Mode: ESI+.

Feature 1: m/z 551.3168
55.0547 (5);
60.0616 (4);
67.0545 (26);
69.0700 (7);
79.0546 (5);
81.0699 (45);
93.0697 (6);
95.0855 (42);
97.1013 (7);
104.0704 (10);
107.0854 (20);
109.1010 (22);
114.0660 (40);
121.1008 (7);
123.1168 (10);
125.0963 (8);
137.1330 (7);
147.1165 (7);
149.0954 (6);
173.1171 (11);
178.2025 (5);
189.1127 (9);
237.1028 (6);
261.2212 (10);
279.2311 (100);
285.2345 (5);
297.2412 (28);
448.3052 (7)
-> Ranked ion formulas (unconfirmed): C25H47N2O11+ (89% of fragment height). If C25H47N2O11+: fragment formulas: 297.2412 C18H33O3+, 279.2311 C18H31O2+, 261.2212 C18H29O+, 237.1028 C15H13N2O+, 189.1127 C9H17O4+, 173.1171 C9H17O3+, 149.0954 C10H13O+, 147.1165 C11H15+, 137.1330 C10H17+, 125.0963 C8H13O+, 123.1168 C9H15+, 121.1008 C9H13+, 109.1010 C8H13+, 107.0854 C8H11+, 104.0704 C4H10NO2+, 97.1013 C7H13+, 95.0855 C7H11+, 93.0697 C7H9+, 81.0699 C6H9+, 79.0546 C6H7+, 69.0700 C5H9+, 67.0545 C5H7+, 55.0547 C4H7+. RT = 4.8 min

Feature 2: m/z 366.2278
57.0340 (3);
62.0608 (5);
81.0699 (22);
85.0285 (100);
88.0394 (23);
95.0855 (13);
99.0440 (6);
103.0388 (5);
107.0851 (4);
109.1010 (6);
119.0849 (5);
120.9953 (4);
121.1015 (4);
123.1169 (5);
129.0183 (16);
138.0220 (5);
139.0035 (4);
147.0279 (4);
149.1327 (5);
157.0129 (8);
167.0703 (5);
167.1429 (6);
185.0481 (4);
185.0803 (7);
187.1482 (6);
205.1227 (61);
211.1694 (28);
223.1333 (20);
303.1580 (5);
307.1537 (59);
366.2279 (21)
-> Ion C20H32NO5+, likely [M+H]+ of C20H31NO5; structure open. Confidence 0.72. RT = 4.8 min.
Fragment ions: 366.2279 C20H32NO5+ precursor | 307.1537 C17H23O5+ | 303.1580 C18H23O4+ | 223.1333 C13H19O3+ | 211.1694 C13H23O2+ | 205.1227 C13H17O2+ | 187.1482 C14H19+ | 185.0803 C9H13O4+ | 167.1429 C11H19O+ | 167.0703 C9H11O3+ | 157.0129 C6H5O5+ | 149.1327 C11H17+ | 147.0279 C5H7O5+ | 129.0183 C5H5O4+ | 123.1169 C9H15+ | 121.1015 C9H13+ | 119.0849 C9H11+ | 109.1010 C8H13+ | 103.0388 C4H7O3+ | 99.0440 C5H7O2+ | 95.0855 C7H11+ | 88.0394 C3H6NO2+ | 85.0285 C4H5O2+ | 81.0699 C6H9+ | 62.0608 C2H8NO+

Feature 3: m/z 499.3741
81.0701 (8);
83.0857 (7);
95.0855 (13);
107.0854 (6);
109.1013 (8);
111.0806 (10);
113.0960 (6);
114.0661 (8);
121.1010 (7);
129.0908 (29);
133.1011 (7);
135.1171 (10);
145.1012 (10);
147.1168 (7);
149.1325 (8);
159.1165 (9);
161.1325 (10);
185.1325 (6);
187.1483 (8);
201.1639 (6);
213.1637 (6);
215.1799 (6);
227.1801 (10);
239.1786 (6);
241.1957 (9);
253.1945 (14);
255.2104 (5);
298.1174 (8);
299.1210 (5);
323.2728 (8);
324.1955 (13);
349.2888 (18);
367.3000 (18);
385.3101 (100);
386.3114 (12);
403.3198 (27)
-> Small ions: 161.1325 C12H17+, 159.1165 C12H15+, 149.1325 C11H17+, 147.1168 C11H15+, 145.1012 C11H13+, 135.1171 C10H15+, 133.1011 C10H13+, 129.0908 C7H13O2+, 121.1010 C9H13+, 114.0661 C4H8N3O+, 113.0960 C7H13O+, 111.0806 C7H11O+, 109.1013 C8H13+, 107.0854 C8H11+, 95.0855 C7H11+, 83.0857 C6H11+, 81.0701 C6H9+. RT = 4.8 min

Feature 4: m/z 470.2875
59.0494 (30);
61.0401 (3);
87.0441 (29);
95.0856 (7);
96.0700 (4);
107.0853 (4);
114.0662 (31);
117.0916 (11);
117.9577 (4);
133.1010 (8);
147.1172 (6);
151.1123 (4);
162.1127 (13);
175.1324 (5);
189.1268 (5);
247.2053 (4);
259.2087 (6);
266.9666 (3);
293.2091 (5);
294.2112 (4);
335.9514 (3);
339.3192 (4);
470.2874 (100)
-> Ion C26H41NNaO5+, likely [M+Na]+ of C26H41NO5; structure open. Likely class: Steroids and steroid derivatives. Another ion of the same compound would help confirm this. Confidence 0.89. RT = 4.8 min.
Fragment ions: 470.2874 C26H41NNaO5+ precursor | 293.2091 C16H30NaO3+ | 247.2053 C17H27O+ | 189.1268 C13H17O+ | 175.1324 C9H19O3+ | 162.1127 C7H16NO3+ | 151.1123 C10H15O+ | 147.1172 C11H15+ | 133.1010 C10H13+ | 117.0916 C6H13O2+ | 107.0853 C8H11+ | 95.0856 C7H11+ | 87.0441 C4H7O2+ | 59.0494 C3H7O+

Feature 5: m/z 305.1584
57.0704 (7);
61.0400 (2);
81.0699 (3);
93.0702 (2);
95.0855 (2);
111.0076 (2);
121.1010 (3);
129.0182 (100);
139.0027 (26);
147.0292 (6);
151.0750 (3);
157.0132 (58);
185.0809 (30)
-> [M+H]+ of C14H24O7; a weak lead is 5-butoxy-3-butoxycarbonyl-3-hydroxy-5-oxopentanoic acid, CCCCOC(=O)CC(O)(CC(=O)O)C(=O)OCCCC or something close to it. Likely class: Carboxylic acids and derivatives. Confidence 0.52. RT = 4.8 min.
Structure candidates for C14H24O7 [M+H]+, most likely first: 5-butoxy-3-butoxycarbonyl-3-hydroxy-5-oxopentanoic acid, CCCCOC(=O)CC(O)(CC(=O)O)C(=O)OCCCC 0.36 | 1,3-Dibutyl citrate, CCCCOC(=O)CC(O)(CC(=O)OCCCC)C(=O)O 0.22 | CCCCOC(=O)CC(O)(CC(=O)OCC)C(=O)OCC 0.03 | something else 0.39
Fragment ions: 185.0809 C9H13O4+ | 157.0132 C6H5O5+ | 147.0292 C5H7O5+ | 129.0182 C5H5O4+ | 57.0704 C4H9+

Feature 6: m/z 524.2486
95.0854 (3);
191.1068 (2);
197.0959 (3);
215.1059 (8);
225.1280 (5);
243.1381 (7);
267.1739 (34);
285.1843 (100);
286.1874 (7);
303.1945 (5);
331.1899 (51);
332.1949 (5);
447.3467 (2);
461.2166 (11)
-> Ion C26H38NO10+, likely [M+NH4]+ of C26H34O10; structure open. Likely class: Prenol lipids. Confidence 0.89. RT = 4.9 min.
Fragment ions: 461.2166 C25H33O8+ | 331.1899 C20H27O4+ | 303.1945 C19H27O3+ | 285.1843 C19H25O2+ | 267.1739 C19H23O+ | 243.1381 C16H19O2+ | 225.1280 C16H17O+ | 215.1059 C14H15O2+

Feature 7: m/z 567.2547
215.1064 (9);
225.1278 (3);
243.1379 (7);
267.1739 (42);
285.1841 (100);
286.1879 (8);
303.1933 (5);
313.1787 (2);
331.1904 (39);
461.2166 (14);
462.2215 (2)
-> Ranked ion formulas (unconfirmed): C27H39N2O11+ (84% of fragment height). RT = 4.9 min

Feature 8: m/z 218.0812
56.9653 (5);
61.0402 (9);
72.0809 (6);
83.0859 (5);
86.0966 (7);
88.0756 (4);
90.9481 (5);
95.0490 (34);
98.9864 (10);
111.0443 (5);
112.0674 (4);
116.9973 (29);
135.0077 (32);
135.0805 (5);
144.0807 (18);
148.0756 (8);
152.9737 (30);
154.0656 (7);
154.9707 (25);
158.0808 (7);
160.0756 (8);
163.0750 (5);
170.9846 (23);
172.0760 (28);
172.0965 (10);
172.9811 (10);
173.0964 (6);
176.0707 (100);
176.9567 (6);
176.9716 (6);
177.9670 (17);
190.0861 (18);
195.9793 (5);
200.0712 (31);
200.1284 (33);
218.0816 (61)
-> Tentative composition C12H12NO3+. This spectrum alone may not be enough to confirm it. Confidence 0.82. RT = 4.9 min.
Fragment ions: 218.0816 C12H12NO3+ precursor | 200.0712 C12H10NO2+ | 190.0861 C11H12NO2+ | 176.0707 C10H10NO2+ | 172.0760 C11H10NO+ | 163.0750 C10H11O2+ | 160.0756 C10H10NO+ | 154.0656 C11H8N+ | 148.0756 C9H10NO+ | 144.0807 C10H10N+ | 135.0805 C9H11O+ | 111.0443 C6H7O2+ | 95.0490 C6H7O+

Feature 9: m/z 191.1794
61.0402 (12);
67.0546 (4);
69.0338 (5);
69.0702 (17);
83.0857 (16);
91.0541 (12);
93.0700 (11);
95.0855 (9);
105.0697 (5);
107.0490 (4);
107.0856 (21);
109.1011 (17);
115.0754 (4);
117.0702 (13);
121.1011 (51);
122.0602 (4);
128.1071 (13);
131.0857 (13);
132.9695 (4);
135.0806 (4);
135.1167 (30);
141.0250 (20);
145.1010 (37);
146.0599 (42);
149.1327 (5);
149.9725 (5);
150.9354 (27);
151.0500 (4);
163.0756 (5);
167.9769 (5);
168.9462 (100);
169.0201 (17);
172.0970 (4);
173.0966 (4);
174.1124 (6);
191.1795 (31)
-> Tentative composition C14H23+. Much of the strong signal is not assigned to this ion. RT = 4.9 min

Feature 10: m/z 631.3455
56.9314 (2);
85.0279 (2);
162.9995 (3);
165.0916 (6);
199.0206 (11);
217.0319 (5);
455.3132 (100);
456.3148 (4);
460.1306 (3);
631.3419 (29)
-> Ion C33H52NaO10+, likely [M+Na]+ of C33H52O10; structure open. Likely class: Steroids and steroid derivatives. Confidence 0.85. RT = 4.9 min.
Fragment ions: 631.3419 C33H52NaO10+ precursor | 455.3132 C27H44NaO4+ | 217.0319 C6H10NaO7+ | 199.0206 C6H8NaO6+ | 165.0916 C10H13O2+

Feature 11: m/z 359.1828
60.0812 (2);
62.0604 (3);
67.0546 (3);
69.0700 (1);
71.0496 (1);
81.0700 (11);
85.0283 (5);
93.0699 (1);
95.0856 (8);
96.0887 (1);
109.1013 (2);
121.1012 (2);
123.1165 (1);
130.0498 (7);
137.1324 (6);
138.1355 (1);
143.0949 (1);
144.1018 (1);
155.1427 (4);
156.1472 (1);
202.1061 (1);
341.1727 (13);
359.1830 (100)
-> Ion C19H28NaO5+, likely [M+Na]+ of C19H28O5; structure open. Confidence 0.74. RT = 4.9 min.
Fragment ions: 359.1830 C19H28NaO5+ precursor | 341.1727 C19H26NaO4+ | 155.1427 C10H19O+ | 137.1324 C10H17+ | 123.1165 C9H15+ | 121.1012 C9H13+ | 109.1013 C8H13+ | 95.0856 C7H11+ | 93.0699 C7H9+ | 85.0283 C4H5O2+ | 81.0700 C6H9+ | 71.0496 C4H7O+ | 69.0700 C5H9+ | 67.0546 C5H7+

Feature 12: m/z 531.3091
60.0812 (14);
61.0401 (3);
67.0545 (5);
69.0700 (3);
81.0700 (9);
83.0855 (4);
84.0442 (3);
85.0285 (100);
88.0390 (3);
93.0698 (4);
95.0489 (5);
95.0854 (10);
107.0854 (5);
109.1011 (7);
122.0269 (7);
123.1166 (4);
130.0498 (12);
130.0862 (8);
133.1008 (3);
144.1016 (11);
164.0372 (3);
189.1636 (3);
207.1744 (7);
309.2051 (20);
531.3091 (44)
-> Ranked ion formulas (unconfirmed): C26H47N2O7S+ (100% of fragment height). If C26H47N2O7S+: assigned ions: 309.2051 C18H29O4+, 207.1744 C14H23O+, 144.1016 C7H14NO2+, 130.0862 C6H12NO2+, 130.0498 C5H8NO3+, 123.1166 C9H15+, 122.0269 C3H8NO2S+, 109.1011 C8H13+, 107.0854 C8H11+, 95.0854 C7H11+, 95.0489 C6H7O+, 85.0285 C4H5O2+, 83.0855 C6H11+, 81.0700 C6H9+, 67.0545 C5H7+, 60.0812 C3H10N+. RT = 4.9 min

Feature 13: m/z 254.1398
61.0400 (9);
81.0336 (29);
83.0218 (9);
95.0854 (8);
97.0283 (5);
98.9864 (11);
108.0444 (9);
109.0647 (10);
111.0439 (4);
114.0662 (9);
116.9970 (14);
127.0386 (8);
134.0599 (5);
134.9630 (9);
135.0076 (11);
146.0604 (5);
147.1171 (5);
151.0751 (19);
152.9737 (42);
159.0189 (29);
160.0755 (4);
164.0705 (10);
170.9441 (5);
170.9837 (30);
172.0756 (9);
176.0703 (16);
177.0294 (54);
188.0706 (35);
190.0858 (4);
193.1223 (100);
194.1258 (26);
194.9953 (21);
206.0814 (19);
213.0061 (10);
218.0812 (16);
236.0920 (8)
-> Small ions: 109.0647 C7H9O+, 108.0444 C6H6NO+, 95.0854 C7H11+, 81.0336 C5H5O+. RT = 4.9 min

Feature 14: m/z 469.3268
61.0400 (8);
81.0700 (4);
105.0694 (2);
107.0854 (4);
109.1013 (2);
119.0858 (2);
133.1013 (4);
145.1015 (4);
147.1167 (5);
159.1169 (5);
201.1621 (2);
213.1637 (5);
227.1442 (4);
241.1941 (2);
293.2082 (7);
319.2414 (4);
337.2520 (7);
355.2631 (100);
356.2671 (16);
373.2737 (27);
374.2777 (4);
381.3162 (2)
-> Ion C25H45N2O6+, likely [M+NH4]+ of C25H41NO6; structure open. Confidence 0.84. RT = 5.0 min.
Structure candidates for C25H41NO6 [M+NH4]+, most likely first: CC(CCC(=O)O)C1CCC2C3C(O)CC4CC(OC(N)=O)CCC4(C)C3CC(O)C12C (in silico) 0.22 | something else 0.78
Fragment ions: 373.2737 C24H37O3+ | 355.2631 C24H35O2+ | 337.2520 C24H33O+ | 319.2414 C24H31+ | 293.2082 C13H29N2O5+ | 213.1637 C16H21+ | 159.1169 C12H15+ | 147.1167 C11H15+ | 145.1015 C11H13+ | 107.0854 C8H11+ | 81.0700 C6H9+

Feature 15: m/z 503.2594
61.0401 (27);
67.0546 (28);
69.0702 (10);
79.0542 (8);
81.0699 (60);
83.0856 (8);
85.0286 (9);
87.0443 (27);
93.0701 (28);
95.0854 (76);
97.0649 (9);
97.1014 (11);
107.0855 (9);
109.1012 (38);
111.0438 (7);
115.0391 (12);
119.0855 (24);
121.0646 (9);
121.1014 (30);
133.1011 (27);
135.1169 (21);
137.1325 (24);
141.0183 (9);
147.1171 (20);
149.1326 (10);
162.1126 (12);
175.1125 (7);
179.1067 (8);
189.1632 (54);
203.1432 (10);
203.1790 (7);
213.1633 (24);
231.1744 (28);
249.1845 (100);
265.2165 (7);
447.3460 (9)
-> Ranked ion formulas (unconfirmed): C23H39N2O10+ (100% of fragment height). If C23H39N2O10+: assigned ions: 265.2165 C17H29O2+, 249.1845 C16H25O2+, 231.1744 C16H23O+, 213.1633 C16H21+, 203.1790 C15H23+, 203.1432 C14H19O+, 189.1632 C14H21+, 179.1067 C11H15O2+, 175.1125 C12H15O+, 162.1126 C7H16NO3+, 149.1326 C11H17+, 147.1171 C11H15+, 141.0183 C6H5O4+, 137.1325 C10H17+, 135.1169 C10H15+, 133.1011 C10H13+, 121.1014 C9H13+, 121.0646 C8H9O+, 119.0855 C9H11+, 115.0391 C5H7O3+, 111.0438 C6H7O2+, 109.1012 C8H13+, 107.0855 C8H11+, 97.1014 C7H13+, 97.0649 C6H9O+, 95.0854 C7H11+, 93.0701 C7H9+, 87.0443 C4H7O2+, 85.0286 C4H5O2+, 83.0856 C6H11+, 81.0699 C6H9+, 79.0542 C6H7+, 69.0702 C5H9+, 67.0546 C5H7+. RT = 5.0 min

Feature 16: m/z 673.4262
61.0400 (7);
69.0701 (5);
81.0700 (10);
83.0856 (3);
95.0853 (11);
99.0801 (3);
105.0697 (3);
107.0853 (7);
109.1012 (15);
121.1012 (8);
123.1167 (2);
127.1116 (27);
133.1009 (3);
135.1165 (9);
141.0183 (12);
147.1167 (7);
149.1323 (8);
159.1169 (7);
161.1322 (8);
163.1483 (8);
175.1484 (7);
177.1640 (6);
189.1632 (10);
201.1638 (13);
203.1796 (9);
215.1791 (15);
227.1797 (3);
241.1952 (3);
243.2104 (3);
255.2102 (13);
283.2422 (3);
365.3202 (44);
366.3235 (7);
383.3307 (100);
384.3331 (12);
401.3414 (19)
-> Small ions: 163.1483 C12H19+, 161.1322 C12H17+, 159.1169 C12H15+, 149.1323 C11H17+, 147.1167 C11H15+, 141.0183 C6H5O4+, 135.1165 C10H15+, 127.1116 C8H15O+, 121.1012 C9H13+, 109.1012 C8H13+, 107.0853 C8H11+, 95.0853 C7H11+, 81.0700 C6H9+, 69.0701 C5H9+. Ranked ion formulas (unconfirmed): C34H61N2O11+ (100% of fragment height). RT = 5.0 min

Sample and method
Source: Homo sapiens
Instrument: Q Exactive
Study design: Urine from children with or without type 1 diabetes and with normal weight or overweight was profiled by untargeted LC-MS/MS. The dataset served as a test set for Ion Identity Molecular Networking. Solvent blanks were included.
Material: urine
Clinical group: no diabetes, overweight
Method: C18 RP-UHPLC, positive mode, Q Exactive
Dataset: IIN - Seed Urine Data
Repository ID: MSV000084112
